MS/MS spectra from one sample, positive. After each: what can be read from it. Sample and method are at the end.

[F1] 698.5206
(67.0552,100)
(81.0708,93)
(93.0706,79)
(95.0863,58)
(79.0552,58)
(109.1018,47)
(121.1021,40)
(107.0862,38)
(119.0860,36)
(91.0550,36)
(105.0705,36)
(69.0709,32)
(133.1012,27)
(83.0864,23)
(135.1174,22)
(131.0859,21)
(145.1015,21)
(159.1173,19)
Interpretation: Ion formula probably C39H72NO9+. Another ion of the same compound would help confirm this. Elutes at 6.6 min.
Assigned peaks: 159.1173 C12H15+ | 145.1015 C11H13+ | 135.1174 C10H15+ | 133.1012 C10H13+ | 131.0859 C10H11+ | 121.1021 C9H13+ | 119.0860 C9H11+ | 109.1018 C8H13+ | 107.0862 C8H11+ | 105.0705 C8H9+ | 95.0863 C7H11+ | 93.0706 C7H9+ | 91.0550 C7H7+ | 83.0864 C6H11+ | 81.0708 C6H9+ | 79.0552 C6H7+ | 69.0709 C5H9+ | 67.0552 C5H7+

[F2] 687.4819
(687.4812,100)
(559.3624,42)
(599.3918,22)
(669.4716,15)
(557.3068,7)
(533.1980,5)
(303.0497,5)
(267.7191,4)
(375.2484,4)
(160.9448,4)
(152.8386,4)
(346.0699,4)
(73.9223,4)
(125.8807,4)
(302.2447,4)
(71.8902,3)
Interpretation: Losses from the precursor: H2O to 669.4716. Ranked ion formulas (unconfirmed): C34H72O11P+ (score 0.63, explains 59%). If right, neutral C34H71O11P, [M+H]+. Under C34H72O11P+: main product ions: 669.4716 C34H70O10P+, 599.3918 C29H60O10P+, 559.3624 C26H56O10P+. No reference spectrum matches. Elutes at 6.6 min.

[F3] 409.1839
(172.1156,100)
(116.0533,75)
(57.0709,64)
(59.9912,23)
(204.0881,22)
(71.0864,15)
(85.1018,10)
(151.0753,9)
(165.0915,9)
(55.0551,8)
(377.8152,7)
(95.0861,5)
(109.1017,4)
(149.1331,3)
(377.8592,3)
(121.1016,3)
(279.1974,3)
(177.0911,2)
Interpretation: Ion formula probably C19H30NaO8+. The call may need more than this one scan. Some main peaks are unassigned, so the spectrum may be mixed. Elutes at 6.6 min.

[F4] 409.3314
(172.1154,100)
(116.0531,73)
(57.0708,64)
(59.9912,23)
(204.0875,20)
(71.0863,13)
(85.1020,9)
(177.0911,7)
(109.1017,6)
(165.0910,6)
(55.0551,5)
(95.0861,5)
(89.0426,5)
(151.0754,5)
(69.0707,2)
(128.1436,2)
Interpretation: Small ions: 109.1017 C8H13+, 95.0861 C7H11+, 85.1020 C6H13+, 71.0863 C5H11+, 57.0708 C4H9+, 55.0551 C4H7+. Formula: undetermined. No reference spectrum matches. Elutes at 6.6 min.

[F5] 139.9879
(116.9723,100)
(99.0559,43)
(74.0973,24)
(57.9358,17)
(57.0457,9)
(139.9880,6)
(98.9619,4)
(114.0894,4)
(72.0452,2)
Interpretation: Formula: undetermined. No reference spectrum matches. Elutes at 6.7 min.

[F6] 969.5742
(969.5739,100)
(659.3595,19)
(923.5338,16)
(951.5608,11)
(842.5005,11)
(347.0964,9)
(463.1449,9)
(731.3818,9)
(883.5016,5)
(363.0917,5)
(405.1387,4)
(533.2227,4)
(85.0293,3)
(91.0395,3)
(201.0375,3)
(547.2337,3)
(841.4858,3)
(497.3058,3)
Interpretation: Losses from the precursor: C2H6O to 923.5338. Small ions: 91.0395 C3H7O3+, 85.0293 C4H5O2+. Formula: undetermined. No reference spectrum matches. Elutes at 6.7 min.

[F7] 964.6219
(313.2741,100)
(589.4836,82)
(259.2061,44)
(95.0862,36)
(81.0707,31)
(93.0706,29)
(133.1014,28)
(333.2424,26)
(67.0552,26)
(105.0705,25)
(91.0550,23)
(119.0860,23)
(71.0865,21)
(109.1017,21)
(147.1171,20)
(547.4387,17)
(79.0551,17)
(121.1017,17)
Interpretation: Small ions: 147.1171 C11H15+, 133.1014 C10H13+, 121.1017 C9H13+, 119.0860 C9H11+, 109.1017 C8H13+, 105.0705 C8H9+, 95.0862 C7H11+, 93.0706 C7H9+, 91.0550 C7H7+, 81.0707 C6H9+, 79.0551 C6H7+, 71.0865 C5H11+, 67.0552 C5H7+. Formula: undetermined. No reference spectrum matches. Elutes at 6.8 min.

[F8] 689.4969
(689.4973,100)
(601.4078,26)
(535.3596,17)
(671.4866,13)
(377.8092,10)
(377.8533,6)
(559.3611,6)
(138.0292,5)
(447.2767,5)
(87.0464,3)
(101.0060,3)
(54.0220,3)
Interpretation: Losses from the precursor: H2O to 671.4866. Formula: undetermined. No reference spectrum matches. Elutes at 6.8 min.

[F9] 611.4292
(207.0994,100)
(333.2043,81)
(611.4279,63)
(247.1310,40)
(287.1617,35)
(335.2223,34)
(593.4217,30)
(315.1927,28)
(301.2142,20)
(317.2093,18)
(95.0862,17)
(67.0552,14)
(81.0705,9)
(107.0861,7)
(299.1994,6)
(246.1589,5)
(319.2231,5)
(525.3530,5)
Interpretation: Ion formula probably C36H60NaO6+. This scan alone may not settle the call. Elutes at 6.9 min.
Assigned peaks: 611.4279 precursor | 593.4217 C36H58NaO5+ (loss of H2O) | 333.2043 C18H30NaO4+ | 317.2093 C18H30NaO3+ | 315.1927 C18H28NaO3+ | 301.2142 C18H30NaO2+ | 299.1994 C18H28NaO2+ | 287.1617 C16H24NaO3+ | 247.1310 C13H20NaO3+ | 207.0994 C10H16NaO3+ | 107.0861 C8H11+ | 95.0862 C7H11+ | 81.0705 C6H9+ | 67.0552 C5H7+

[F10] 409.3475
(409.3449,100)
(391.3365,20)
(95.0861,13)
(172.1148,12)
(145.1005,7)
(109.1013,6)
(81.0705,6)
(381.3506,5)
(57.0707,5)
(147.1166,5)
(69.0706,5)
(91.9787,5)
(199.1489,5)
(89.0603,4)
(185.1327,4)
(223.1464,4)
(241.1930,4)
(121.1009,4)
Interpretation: Small ions: 147.1166 C11H15+, 121.1009 C9H13+, 109.1013 C8H13+, 95.0861 C7H11+, 89.0603 C4H9O2+, 81.0705 C6H9+, 69.0706 C5H9+, 57.0707 C4H9+. Formula: undetermined. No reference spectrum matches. Elutes at 6.9 min.

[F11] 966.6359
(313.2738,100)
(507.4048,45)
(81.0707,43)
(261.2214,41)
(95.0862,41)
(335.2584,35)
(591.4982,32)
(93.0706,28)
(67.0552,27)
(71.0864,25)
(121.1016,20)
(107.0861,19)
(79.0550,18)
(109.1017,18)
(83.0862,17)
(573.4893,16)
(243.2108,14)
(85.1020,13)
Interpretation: Small ions: 121.1016 C9H13+, 109.1017 C8H13+, 107.0861 C8H11+, 95.0862 C7H11+, 93.0706 C7H9+, 85.1020 C6H13+, 83.0862 C6H11+, 81.0707 C6H9+, 79.0550 C6H7+, 71.0864 C5H11+, 67.0552 C5H7+. Formula: undetermined. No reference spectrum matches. Elutes at 6.9 min.

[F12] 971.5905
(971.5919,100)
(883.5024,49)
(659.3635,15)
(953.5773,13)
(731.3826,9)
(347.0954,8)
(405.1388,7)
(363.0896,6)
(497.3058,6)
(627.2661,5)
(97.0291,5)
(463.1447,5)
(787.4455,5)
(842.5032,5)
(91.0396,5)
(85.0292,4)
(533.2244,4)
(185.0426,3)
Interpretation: Small ions: 97.0291 C5H5O2+, 91.0396 C3H7O3+, 85.0292 C4H5O2+. Formula: undetermined. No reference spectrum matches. Elutes at 6.9 min.

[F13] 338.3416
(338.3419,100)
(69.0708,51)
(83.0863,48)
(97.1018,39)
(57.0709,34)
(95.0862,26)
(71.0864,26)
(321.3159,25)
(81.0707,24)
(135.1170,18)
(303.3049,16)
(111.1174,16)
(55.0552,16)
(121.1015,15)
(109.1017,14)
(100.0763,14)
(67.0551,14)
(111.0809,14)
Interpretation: Likely formula C22H43NO ([M+H]+, ion C22H44NO+). Elutes at 7.0 min.
Assigned peaks: 338.3419 precursor | 321.3159 C22H41O+ (loss of NH3) | 303.3049 C22H39+ (loss of H2O + NH3) | 135.1170 C10H15+ | 121.1015 C9H13+ | 111.1174 C8H15+ | 111.0809 C7H11O+ | 109.1017 C8H13+ | 100.0763 C5H10NO+ | 97.1018 C7H13+ | 95.0862 C7H11+ | 83.0863 C6H11+ | 81.0707 C6H9+ | 71.0864 C5H11+ | 69.0708 C5H9+ | 67.0551 C5H7+ | 57.0709 C4H9+ | 55.0552 C4H7+

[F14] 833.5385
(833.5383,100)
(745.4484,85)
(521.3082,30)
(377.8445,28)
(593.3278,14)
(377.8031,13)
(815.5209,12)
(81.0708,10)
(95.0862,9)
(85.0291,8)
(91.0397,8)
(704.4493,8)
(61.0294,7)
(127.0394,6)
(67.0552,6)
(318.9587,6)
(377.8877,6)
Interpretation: Small ions: 95.0862 C7H11+, 91.0397 C3H7O3+, 85.0291 C4H5O2+, 81.0708 C6H9+, 67.0552 C5H7+, 61.0294 C2H5O2+. Formula: undetermined. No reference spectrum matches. Elutes at 7.0 min.

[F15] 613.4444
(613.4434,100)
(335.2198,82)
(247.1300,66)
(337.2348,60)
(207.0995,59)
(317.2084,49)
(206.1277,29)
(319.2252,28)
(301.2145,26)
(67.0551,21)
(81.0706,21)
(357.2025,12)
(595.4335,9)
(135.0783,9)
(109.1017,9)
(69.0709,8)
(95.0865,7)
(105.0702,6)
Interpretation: Likely formula C36H62O6 ([M+Na]+, ion C36H62NaO6+). Elutes at 7.0 min.
Assigned peaks: 613.4434 precursor | 595.4335 C36H60NaO5+ (loss of H2O) | 337.2348 C18H34NaO4+ | 335.2198 C18H32NaO4+ | 319.2252 C18H32NaO3+ | 317.2084 C18H30NaO3+ | 301.2145 C18H30NaO2+ | 207.0995 C10H16NaO3+ | 135.0783 C7H12NaO+ | 109.1017 C8H13+ | 105.0702 C8H9+ | 95.0865 C7H11+ | 81.0706 C6H9+ | 69.0709 C5H9+ | 67.0551 C5H7+

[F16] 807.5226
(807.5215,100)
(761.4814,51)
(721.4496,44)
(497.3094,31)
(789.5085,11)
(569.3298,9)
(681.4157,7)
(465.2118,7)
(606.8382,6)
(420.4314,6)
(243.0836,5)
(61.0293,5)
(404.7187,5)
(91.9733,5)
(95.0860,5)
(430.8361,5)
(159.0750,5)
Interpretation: Losses from the precursor: C2H6O to 761.4814. Small ions: 95.0860 C7H11+, 61.0293 C2H5O2+. Formula: undetermined. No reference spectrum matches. Elutes at 7.1 min.

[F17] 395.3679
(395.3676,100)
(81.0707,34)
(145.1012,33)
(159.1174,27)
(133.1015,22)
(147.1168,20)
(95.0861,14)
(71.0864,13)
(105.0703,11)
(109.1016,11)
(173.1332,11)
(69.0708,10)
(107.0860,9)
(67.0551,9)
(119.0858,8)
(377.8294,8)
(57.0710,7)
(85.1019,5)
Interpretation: Likely formula C29H50O2 ([M+H-2H2O]+, ion C29H47+). Likely class: Steroids and steroid derivatives. Elutes at 7.1 min.
Assigned peaks: 395.3676 precursor | 173.1332 C13H17+ | 159.1174 C12H15+ | 147.1168 C11H15+ | 145.1012 C11H13+ | 133.1015 C10H13+ | 119.0858 C9H11+ | 109.1016 C8H13+ | 107.0860 C8H11+ | 105.0703 C8H9+ | 95.0861 C7H11+ | 85.1019 C6H13+ | 81.0707 C6H9+ | 71.0864 C5H11+ | 69.0708 C5H9+ | 67.0551 C5H7+ | 57.0710 C4H9+

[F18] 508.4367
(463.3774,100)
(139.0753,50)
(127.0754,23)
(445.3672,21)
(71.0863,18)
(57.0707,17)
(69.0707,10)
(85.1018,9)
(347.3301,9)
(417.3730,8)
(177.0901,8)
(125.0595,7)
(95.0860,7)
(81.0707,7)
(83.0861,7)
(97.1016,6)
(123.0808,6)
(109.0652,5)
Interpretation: Ion formula probably C31H58NO4+. Elutes at 7.1 min.
Assigned peaks: 463.3774 C29H51O4+ (loss of C2H7N) | 445.3672 C29H49O3+ (loss of C2H9NO) | 417.3730 C28H49O2+ (loss of C3H9NO2) | 139.0753 C8H11O2+ | 127.0754 C7H11O2+ | 125.0595 C7H9O2+ | 123.0808 C8H11O+ | 109.0652 C7H9O+ | 97.1016 C7H13+ | 95.0860 C7H11+ | 85.1018 C6H13+ | 83.0861 C6H11+ | 81.0707 C6H9+ | 71.0863 C5H11+ | 69.0707 C5H9+ | 57.0707 C4H9+

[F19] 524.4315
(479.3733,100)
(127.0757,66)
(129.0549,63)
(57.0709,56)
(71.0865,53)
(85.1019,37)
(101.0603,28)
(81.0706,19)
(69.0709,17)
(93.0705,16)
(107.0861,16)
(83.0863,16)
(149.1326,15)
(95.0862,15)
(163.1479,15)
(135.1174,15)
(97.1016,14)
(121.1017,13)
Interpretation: Ion formula probably C31H58NO5+. Elutes at 7.1 min.
Assigned peaks: 479.3733 C29H51O5+ (loss of C2H7N) | 163.1479 C12H19+ | 149.1326 C11H17+ | 135.1174 C10H15+ | 129.0549 C6H9O3+ | 127.0757 C7H11O2+ | 121.1017 C9H13+ | 107.0861 C8H11+ | 101.0603 C5H9O2+ | 97.1016 C7H13+ | 95.0862 C7H11+ | 93.0705 C7H9+ | 85.1019 C6H13+ | 83.0863 C6H11+ | 81.0706 C6H9+ | 71.0865 C5H11+ | 69.0709 C5H9+ | 57.0709 C4H9+

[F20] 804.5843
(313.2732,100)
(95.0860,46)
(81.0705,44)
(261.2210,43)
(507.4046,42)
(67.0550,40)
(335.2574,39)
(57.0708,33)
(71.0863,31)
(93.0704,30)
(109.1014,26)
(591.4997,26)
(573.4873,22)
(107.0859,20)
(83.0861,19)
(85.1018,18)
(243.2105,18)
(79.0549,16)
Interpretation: Small ions: 109.1014 C8H13+, 107.0859 C8H11+, 95.0860 C7H11+, 93.0704 C7H9+, 85.1018 C6H13+, 83.0861 C6H11+, 81.0705 C6H9+, 79.0549 C6H7+, 71.0863 C5H11+, 67.0550 C5H7+, 57.0708 C4H9+. Formula: undetermined. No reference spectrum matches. Elutes at 7.2 min.

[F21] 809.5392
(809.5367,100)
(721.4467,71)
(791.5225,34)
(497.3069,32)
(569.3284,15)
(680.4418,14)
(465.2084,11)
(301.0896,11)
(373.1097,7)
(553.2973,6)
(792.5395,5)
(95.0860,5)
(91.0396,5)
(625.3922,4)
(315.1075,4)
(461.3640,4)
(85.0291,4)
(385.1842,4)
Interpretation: Small ions: 95.0860 C7H11+, 91.0396 C3H7O3+, 85.0291 C4H5O2+. Formula: undetermined. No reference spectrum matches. Elutes at 7.2 min.

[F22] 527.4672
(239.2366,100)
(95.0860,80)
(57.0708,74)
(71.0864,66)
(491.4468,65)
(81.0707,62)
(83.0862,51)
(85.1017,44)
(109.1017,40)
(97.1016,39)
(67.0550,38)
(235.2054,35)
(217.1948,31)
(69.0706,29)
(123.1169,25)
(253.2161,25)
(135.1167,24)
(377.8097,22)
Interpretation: Likely formula C32H62O5 ([M+H]+, ion C32H63O5+). Elutes at 7.4 min.
Assigned peaks: 491.4468 C32H59O3+ (loss of 2 H2O) | 253.2161 C16H29O2+ | 239.2366 C16H31O+ | 235.2054 C16H27O+ | 217.1948 C16H25+ | 135.1167 C10H15+ | 123.1169 C9H15+ | 109.1017 C8H13+ | 97.1016 C7H13+ | 95.0860 C7H11+ | 85.1017 C6H13+ | 83.0862 C6H11+ | 81.0707 C6H9+ | 71.0864 C5H11+ | 69.0706 C5H9+ | 67.0550 C5H7+ | 57.0708 C4H9+

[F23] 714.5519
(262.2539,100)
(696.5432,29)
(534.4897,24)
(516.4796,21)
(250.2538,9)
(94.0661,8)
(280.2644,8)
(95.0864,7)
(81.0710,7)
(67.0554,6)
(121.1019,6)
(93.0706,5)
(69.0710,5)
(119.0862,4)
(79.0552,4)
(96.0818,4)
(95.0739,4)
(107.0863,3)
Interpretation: A weak lead: HexCer 34:2;O3, C40H75NO9, [M+H]+. Elutes at 7.5 min.
Assigned peaks: 696.5432 C40H74NO8+ (loss of H2O) | 534.4897 C34H64NO3+ | 516.4796 C34H62NO2+ | 280.2644 C18H34NO+ | 262.2539 C18H32N+ | 250.2538 C17H32N+ | 121.1019 C9H13+ | 119.0862 C9H11+ | 95.0864 C7H11+ | 94.0661 C6H8N+ | 93.0706 C7H9+ | 81.0710 C6H9+ | 79.0552 C6H7+ | 69.0710 C5H9+ | 67.0554 C5H7+

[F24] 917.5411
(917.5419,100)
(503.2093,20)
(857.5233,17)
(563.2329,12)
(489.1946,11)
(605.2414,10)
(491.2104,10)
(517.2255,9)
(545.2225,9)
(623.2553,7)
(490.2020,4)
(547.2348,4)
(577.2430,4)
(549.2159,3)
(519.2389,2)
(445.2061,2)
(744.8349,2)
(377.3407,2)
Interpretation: Ion formula probably C55H73N4O8+. Elutes at 7.5 min.
Assigned peaks: 917.5419 precursor | 857.5233 C53H69N4O6+ (loss of C2H4O2) | 623.2553 C35H35N4O7+ | 605.2414 C35H33N4O6+ | 577.2430 C31H35N3O8+• | 563.2329 C33H31N4O5+ | 549.2159 C32H29N4O5+ | 445.2061 C29H25N4O+

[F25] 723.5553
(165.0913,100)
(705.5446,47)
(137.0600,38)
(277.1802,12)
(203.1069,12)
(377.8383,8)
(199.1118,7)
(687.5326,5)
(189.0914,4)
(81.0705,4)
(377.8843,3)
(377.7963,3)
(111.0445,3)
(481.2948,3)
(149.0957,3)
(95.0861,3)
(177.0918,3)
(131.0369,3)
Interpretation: Ranked ion formulas (unconfirmed): C46H75O6+ (score 0.84, explains 77%); C41H75N2O8+ (score 0.14, explains 83%). If right, neutral C46H74O6, [M+H]+. Under C46H75O6+: peaks explained: 705.5446 C46H73O5+, 277.1802 C17H25O3+, 203.1069 C13H15O2+, 199.1118 C14H15O+, 189.0914 C12H13O2+, 165.0913 C10H13O2+, 137.0600 C8H9O2+. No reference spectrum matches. Elutes at 7.5 min.

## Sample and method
Sample origin: Nuxia coriacea
Mass spectrometer: Q Exactive
Sample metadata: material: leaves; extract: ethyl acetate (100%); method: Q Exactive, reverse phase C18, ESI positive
Study: sdiv ecometabolomics toydataset
Keywords: ecometabolomics
